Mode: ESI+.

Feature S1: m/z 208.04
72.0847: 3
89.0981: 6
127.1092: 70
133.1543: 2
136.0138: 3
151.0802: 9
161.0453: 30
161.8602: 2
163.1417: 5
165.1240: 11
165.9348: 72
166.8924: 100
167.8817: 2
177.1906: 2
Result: Likely inorganic or metal-containing ion. A better scan would help confirm this. It comes off at 1319 s.

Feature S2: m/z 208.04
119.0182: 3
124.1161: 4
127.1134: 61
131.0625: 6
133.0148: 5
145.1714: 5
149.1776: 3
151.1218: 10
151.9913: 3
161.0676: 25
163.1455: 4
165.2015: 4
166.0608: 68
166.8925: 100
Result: Likely inorganic or metal-containing ion. A better scan would help confirm this. It comes off at 1320 s.

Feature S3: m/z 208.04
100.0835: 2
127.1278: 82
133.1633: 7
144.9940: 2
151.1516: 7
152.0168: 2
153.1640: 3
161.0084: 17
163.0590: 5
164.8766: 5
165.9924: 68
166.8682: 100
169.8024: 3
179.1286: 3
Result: Likely inorganic or metal-containing ion. A better scan would help confirm this. It comes off at 1321 s.

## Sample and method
Species: Thalassiosira pseudonana
Acquired on: Thermo Scientific LTQ FT Ultra
Extract: 90:10 water:acetonitrile
Method: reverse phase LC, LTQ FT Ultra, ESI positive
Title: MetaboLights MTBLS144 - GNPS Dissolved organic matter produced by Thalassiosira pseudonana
